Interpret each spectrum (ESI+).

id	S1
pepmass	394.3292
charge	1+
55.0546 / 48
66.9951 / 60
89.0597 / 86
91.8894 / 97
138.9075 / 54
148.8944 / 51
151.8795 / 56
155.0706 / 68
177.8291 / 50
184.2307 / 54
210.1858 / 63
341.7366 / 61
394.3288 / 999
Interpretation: The ion is C22H45NNaO3+. Another ion of the same compound would help confirm this. RT = 5.5 min

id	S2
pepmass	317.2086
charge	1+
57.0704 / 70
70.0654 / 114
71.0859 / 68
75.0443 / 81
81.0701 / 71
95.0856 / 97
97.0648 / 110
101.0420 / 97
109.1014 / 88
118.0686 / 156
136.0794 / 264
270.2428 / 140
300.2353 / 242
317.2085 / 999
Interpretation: Fragments with one fitting formula: 109.1014 C8H13+, 97.0648 C6H9O+, 95.0856 C7H11+, 81.0701 C6H9+, 75.0443 C3H7O2+, 71.0859 C5H11+, 70.0654 C4H8N+, 57.0704 C4H9+. Often a marker: 70.0654 (proline immonium); isomers are possible. RT = 5.5 min

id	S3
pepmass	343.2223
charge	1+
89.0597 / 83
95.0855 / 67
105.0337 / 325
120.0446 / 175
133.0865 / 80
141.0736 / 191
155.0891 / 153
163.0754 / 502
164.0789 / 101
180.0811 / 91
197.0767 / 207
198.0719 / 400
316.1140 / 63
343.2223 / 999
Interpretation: Fragments with one fitting formula: 133.0865 C6H13O3+, 95.0855 C7H11+, 89.0597 C4H9O2+. Often a marker: 133.0865 (polyethylene glycol unit), 89.0597 (polyethylene glycol unit); isomers are possible. RT = 5.6 min

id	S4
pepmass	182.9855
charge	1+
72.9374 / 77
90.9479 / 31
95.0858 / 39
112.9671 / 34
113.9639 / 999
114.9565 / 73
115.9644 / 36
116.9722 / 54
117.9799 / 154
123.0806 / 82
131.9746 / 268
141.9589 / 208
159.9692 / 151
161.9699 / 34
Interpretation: Reads as inorganic or metal-containing ion. Confidence 0.80. RT = 5.6 min

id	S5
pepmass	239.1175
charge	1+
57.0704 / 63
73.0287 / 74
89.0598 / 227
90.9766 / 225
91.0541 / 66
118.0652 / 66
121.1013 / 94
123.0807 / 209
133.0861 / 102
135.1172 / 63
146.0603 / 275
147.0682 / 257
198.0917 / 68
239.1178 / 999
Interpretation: Tentative composition C15H15N2O+. This scan alone may not settle the call. Confidence 0.75. RT = 5.6 min.
Peaks:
m/z 239.1178 precursor
m/z 198.0917 C13H12NO+ (C2H3N lost)
m/z 147.0682 C9H9NO+•
m/z 146.0603 C9H8NO+ (C6H7N lost)
m/z 123.0807 C8H11O+
m/z 118.0652 C8H8N+
m/z 91.0541 C7H7+
m/z 57.0704 C4H9+

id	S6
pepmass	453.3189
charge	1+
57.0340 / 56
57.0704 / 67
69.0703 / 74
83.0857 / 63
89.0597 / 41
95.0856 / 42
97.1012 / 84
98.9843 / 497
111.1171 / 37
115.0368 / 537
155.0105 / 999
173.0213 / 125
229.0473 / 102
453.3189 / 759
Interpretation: C24H46NaO6+; most likely C24H46O6 as [M+Na]+. No structure assigned. Confidence 0.73. RT = 5.6 min.
Peaks:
m/z 453.3189 precursor
m/z 115.0368 C3H8NaO3+
m/z 97.1012 C7H13+
m/z 95.0856 C7H11+
m/z 83.0857 C6H11+
m/z 69.0703 C5H9+
m/z 57.0704 C4H9+
m/z 57.0340 C3H5O+

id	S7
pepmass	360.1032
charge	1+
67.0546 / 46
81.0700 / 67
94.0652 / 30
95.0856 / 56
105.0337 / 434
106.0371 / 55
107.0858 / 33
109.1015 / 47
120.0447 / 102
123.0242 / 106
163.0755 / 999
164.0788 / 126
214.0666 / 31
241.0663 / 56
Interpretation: Candidate ion formulas, none certain: C22H15FNO3+ (score 0.69, explains 84%). If C22H15FNO3+: fragment formulas: 241.0663 C15H10FO2+, 123.0242 C7H4FO+, 120.0447 C7H6NO+, 105.0337 C7H5O+, 67.0546 C5H7+. RT = 5.6 min

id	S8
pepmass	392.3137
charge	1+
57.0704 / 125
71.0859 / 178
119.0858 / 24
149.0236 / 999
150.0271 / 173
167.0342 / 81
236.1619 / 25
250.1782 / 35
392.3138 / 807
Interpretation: The ion is C22H43NNaO3+. Another ion of the same compound would help confirm this. RT = 5.6 min

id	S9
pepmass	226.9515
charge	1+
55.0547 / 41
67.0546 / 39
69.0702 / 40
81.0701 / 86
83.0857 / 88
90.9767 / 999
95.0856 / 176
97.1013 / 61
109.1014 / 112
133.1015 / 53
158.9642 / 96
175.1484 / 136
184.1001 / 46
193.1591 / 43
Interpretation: Reads as salt cluster ion (C3HO4F3Na3+). Confidence 0.95. RT = 5.6 min

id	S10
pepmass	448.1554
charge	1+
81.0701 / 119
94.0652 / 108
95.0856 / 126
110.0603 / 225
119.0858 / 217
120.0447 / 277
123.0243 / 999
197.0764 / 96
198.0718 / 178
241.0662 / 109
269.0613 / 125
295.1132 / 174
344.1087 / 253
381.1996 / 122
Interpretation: Tentative composition C26H23FNO5+. Confidence 0.53. RT = 5.6 min.
Peaks:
m/z 344.1087 C22H15FNO2+
m/z 269.0613 C16H10FO3+
m/z 198.0718 C13H9FN+
m/z 197.0764 C14H10F+
m/z 123.0243 C7H4FO+
m/z 120.0447 C7H6NO+
m/z 119.0858 C9H11+
m/z 110.0603 C6H8NO+
m/z 95.0856 C7H11+
m/z 94.0652 C6H8N+
m/z 81.0701 C6H9+

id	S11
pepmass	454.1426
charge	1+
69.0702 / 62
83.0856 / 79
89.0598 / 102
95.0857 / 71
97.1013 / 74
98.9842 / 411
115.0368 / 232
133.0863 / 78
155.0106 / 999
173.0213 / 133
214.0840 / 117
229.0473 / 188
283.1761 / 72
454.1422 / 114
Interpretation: Fragments with one fitting formula: 133.0863 C6H13O3+, 97.1013 C7H13+, 95.0857 C7H11+, 89.0598 C4H9O2+, 83.0856 C6H11+, 69.0702 C5H9+. RT = 5.6 min

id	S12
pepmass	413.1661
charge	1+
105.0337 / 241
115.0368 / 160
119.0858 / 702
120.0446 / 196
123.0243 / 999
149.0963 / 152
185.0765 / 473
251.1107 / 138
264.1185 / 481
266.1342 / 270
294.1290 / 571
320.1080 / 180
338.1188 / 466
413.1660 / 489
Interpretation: Fragments with one fitting formula: 149.0963 C10H13O+, 119.0858 C9H11+. RT = 5.6 min

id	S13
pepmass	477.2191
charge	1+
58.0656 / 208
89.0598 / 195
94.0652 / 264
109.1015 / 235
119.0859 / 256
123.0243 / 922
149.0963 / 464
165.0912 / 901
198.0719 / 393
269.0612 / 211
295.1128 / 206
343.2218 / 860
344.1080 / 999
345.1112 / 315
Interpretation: Fragments with one fitting formula: 149.0963 C10H13O+, 119.0859 C9H11+, 109.1015 C8H13+, 94.0652 C6H8N+, 89.0598 C4H9O2+, 58.0656 C3H8N+. Often a marker: 89.0598 (polyethylene glycol unit); isomers are possible. RT = 5.6 min

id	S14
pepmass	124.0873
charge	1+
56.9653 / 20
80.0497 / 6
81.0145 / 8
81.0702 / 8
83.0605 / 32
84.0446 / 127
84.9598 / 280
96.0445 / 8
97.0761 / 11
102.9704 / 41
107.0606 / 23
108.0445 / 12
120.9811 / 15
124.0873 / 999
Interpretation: Tentative composition C6H10N3+. This spectrum alone may not be enough to confirm it. RT = 5.6 min

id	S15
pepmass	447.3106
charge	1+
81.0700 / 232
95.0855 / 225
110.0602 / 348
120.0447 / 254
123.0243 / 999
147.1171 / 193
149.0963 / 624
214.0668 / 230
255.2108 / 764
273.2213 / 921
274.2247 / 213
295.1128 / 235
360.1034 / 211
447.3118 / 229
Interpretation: C27H43O5+; most likely C27H42O5 as [M+H]+. No structure assigned. Confidence 0.79. RT = 5.7 min.
Ranked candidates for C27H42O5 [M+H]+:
0.07 CC1COC2(OC3CC4C5CCC6CC(O)CCC6(C)C5CCC4(C)C3C2C)C(O)C1=O
0.04 CC1C2C(CC3C4CCC5CC(O)CCC5(C)C4CCC32C)OC12CCC(C(=O)O)CO2 (in silico)
0.89 not listed
Peaks:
m/z 447.3118 precursor
m/z 273.2213 C19H29O+
m/z 255.2108 C19H27+
m/z 149.0963 C10H13O+
m/z 147.1171 C11H15+
m/z 95.0855 C7H11+
m/z 81.0700 C6H9+

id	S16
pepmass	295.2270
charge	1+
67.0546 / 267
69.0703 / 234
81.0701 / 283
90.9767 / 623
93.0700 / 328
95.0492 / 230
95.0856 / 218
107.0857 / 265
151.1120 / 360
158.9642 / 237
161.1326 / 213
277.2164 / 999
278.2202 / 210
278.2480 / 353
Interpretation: C18H31O3+; most likely C18H30O3 as [M+H]+. No structure assigned. Class: Fatty Acyls. Confidence 0.87. RT = 5.7 min.
Peaks:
m/z 277.2164 C18H29O2+ (H2O lost)
m/z 161.1326 C12H17+
m/z 151.1120 C10H15O+
m/z 107.0857 C8H11+
m/z 95.0856 C7H11+
m/z 95.0492 C6H7O+
m/z 93.0700 C7H9+
m/z 81.0701 C6H9+
m/z 69.0703 C5H9+
m/z 67.0546 C5H7+

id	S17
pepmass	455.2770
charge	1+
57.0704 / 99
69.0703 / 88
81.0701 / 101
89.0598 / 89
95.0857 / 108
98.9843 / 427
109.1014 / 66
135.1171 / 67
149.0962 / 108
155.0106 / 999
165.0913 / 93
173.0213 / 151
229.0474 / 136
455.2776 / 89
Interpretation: A weak lead: LPG O-15:1, C21H43O8P, [M+H]+. Confidence 0.66. RT = 5.7 min.
Peaks:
m/z 455.2776 precursor
m/z 229.0474 C6H14O7P+
m/z 173.0213 C3H10O6P+
m/z 165.0913 C10H13O2+
m/z 155.0106 C3H8O5P+
m/z 149.0962 C10H13O+
m/z 135.1171 C10H15+
m/z 109.1014 C8H13+
m/z 98.9843 H4O4P+
m/z 95.0857 C7H11+
m/z 89.0598 C4H9O2+
m/z 81.0701 C6H9+
m/z 69.0703 C5H9+
m/z 57.0704 C4H9+

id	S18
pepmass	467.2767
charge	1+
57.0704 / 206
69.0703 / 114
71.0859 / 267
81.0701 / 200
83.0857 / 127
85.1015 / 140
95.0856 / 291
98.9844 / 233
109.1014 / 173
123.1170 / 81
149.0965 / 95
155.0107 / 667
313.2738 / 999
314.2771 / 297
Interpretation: Tentative composition C22H44O8P+. Confidence 0.68. RT = 5.7 min.
Peaks:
m/z 313.2738 C19H37O3+
m/z 155.0107 C3H8O5P+
m/z 149.0965 C10H13O+
m/z 123.1170 C9H15+
m/z 109.1014 C8H13+
m/z 98.9844 H4O4P+
m/z 95.0856 C7H11+
m/z 85.1015 C6H13+
m/z 83.0857 C6H11+
m/z 81.0701 C6H9+
m/z 71.0859 C5H11+
m/z 69.0703 C5H9+
m/z 57.0704 C4H9+

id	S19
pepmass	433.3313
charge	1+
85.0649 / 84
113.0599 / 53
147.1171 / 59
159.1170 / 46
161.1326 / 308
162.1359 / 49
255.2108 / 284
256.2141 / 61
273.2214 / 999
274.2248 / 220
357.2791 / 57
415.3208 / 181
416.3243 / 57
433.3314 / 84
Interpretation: [M+H]+ of C27H44O4; a weak lead is Barbourgenin, CC1C2C(CC3C4CCC5CC(O)CCC5(C)C4CCC32C)OC12CCC(CO)CO2 or something close to it. Confidence 0.50. RT = 5.7 min.
Peaks:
m/z 433.3314 precursor
m/z 415.3208 C27H43O3+ (H2O lost)
m/z 357.2791 C24H37O2+ (C3H8O2 lost)
m/z 273.2214 C19H29O+
m/z 255.2108 C19H27+
m/z 161.1326 C12H17+
m/z 159.1170 C12H15+
m/z 147.1171 C11H15+
m/z 113.0599 C6H9O2+
m/z 85.0649 C5H9O+

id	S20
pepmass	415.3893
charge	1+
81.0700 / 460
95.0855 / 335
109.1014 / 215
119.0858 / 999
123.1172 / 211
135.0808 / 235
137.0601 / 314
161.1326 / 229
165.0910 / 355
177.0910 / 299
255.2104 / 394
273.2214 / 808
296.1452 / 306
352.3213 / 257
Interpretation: Fragments with one fitting formula: 161.1326 C12H17+, 137.0601 C8H9O2+, 135.0808 C9H11O+, 123.1172 C9H15+, 119.0858 C9H11+, 109.1014 C8H13+, 95.0855 C7H11+, 81.0700 C6H9+. RT = 5.7 min

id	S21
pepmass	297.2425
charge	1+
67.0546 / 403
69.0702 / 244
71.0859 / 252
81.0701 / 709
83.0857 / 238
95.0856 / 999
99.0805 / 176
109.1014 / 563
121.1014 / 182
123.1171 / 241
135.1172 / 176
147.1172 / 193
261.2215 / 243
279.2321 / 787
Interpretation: A weak lead: FA 18:1;O2, C18H34O4, [M+H-H2O]+. Confidence 0.55. RT = 5.7 min.
Peaks:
m/z 279.2321 C18H31O2+ (H2O lost)
m/z 261.2215 C18H29O+ (2 H2O lost)
m/z 147.1172 C11H15+
m/z 135.1172 C10H15+
m/z 123.1171 C9H15+
m/z 121.1014 C9H13+
m/z 109.1014 C8H13+
m/z 99.0805 C6H11O+
m/z 95.0856 C7H11+
m/z 83.0857 C6H11+
m/z 81.0701 C6H9+
m/z 71.0859 C5H11+
m/z 69.0702 C5H9+
m/z 67.0546 C5H7+

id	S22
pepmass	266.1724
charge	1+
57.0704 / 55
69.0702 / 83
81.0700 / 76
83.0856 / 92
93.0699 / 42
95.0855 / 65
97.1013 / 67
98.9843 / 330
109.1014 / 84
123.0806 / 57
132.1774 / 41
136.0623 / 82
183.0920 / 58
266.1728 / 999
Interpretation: C13H25NNaO3+; most likely C13H25NO3 as [M+Na]+. No structure assigned. Another ion of the same compound would help confirm this. Confidence 0.79. RT = 5.7 min.
Peaks:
m/z 266.1728 precursor
m/z 123.0806 C8H11O+
m/z 109.1014 C8H13+
m/z 97.1013 C7H13+
m/z 95.0855 C7H11+
m/z 93.0699 C7H9+
m/z 83.0856 C6H11+
m/z 81.0700 C6H9+
m/z 69.0702 C5H9+
m/z 57.0704 C4H9+

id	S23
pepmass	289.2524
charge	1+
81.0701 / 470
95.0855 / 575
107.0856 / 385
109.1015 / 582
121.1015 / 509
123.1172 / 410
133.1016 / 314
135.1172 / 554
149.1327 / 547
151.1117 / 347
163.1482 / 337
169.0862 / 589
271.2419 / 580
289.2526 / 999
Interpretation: The ion is C20H33O+. Confidence 1.00. RT = 5.8 min.
Peaks:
m/z 289.2526 precursor
m/z 271.2419 C20H31+ (H2O lost)
m/z 163.1482 C12H19+
m/z 151.1117 C10H15O+
m/z 149.1327 C11H17+
m/z 135.1172 C10H15+
m/z 133.1016 C10H13+
m/z 123.1172 C9H15+
m/z 121.1015 C9H13+
m/z 109.1015 C8H13+
m/z 107.0856 C8H11+
m/z 95.0855 C7H11+
m/z 81.0701 C6H9+

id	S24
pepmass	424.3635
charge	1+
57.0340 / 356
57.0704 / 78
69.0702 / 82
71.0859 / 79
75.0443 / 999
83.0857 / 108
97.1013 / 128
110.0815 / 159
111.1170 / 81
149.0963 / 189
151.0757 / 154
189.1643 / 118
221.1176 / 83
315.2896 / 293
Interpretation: C22H50NO6+; most likely C22H46O6 as [M+NH4]+. No structure assigned. Confidence 0.76. RT = 5.8 min.
Ranked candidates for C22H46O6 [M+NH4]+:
0.26 3-[16-(2,3-dihydroxypropoxy)hexadecoxy]propane-1,2-diol, OCC(O)COCCCCCCCCCCCCCCCCOCC(O)CO
0.74 not listed
Peaks:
m/z 315.2896 C19H39O3+
m/z 189.1643 C14H21+
m/z 151.0757 C9H11O2+
m/z 149.0963 C10H13O+
m/z 111.1170 C8H15+
m/z 97.1013 C7H13+
m/z 83.0857 C6H11+
m/z 75.0443 C3H7O2+
m/z 71.0859 C5H11+
m/z 69.0702 C5H9+
m/z 57.0704 C4H9+
m/z 57.0340 C3H5O+

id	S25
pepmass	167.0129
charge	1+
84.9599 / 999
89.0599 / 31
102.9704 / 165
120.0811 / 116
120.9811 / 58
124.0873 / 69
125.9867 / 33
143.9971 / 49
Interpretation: Reads as calcium adduct ion (CaC5H7N2O2+). Confidence 0.86. RT = 5.8 min

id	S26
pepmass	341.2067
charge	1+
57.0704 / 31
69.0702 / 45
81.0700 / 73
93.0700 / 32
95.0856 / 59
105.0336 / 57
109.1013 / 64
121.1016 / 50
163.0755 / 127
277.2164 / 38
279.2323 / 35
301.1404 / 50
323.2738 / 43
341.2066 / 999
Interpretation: Fragments with one fitting formula: 121.1016 C9H13+, 109.1013 C8H13+, 95.0856 C7H11+, 93.0700 C7H9+, 81.0700 C6H9+, 69.0702 C5H9+, 57.0704 C4H9+. Candidate ion formulas, none certain: C17H29N2O5+ (score 0.17, explains 80%). RT = 5.8 min

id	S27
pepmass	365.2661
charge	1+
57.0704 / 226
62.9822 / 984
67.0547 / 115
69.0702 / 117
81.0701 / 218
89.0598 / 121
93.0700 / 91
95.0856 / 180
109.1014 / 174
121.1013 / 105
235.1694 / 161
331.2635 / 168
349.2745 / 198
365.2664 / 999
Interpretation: Tentative composition C20H38NaO4+. This scan alone may not settle the call. RT = 5.8 min

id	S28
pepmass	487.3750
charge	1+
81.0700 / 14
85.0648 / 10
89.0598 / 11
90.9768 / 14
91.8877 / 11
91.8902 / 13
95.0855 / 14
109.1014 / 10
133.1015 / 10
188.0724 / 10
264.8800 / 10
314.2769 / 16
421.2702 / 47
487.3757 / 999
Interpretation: Tentative composition C26H51N2O6+. Another ion of the same compound would help confirm this. RT = 5.8 min

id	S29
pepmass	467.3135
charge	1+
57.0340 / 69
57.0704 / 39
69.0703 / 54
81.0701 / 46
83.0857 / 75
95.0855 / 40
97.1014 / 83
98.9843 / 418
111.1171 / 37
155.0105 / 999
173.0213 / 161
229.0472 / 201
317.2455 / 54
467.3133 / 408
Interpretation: A weak lead: LPA 20:0, C23H47O7P, [M+H]+. Confidence 0.57. RT = 5.9 min.
Peaks:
m/z 467.3133 precursor
m/z 229.0472 C6H14O7P+
m/z 173.0213 C3H10O6P+
m/z 155.0105 C3H8O5P+
m/z 98.9843 H4O4P+
m/z 97.1014 C7H13+
m/z 95.0855 C7H11+
m/z 83.0857 C6H11+
m/z 81.0701 C6H9+
m/z 69.0703 C5H9+
m/z 57.0340 C3H5O+

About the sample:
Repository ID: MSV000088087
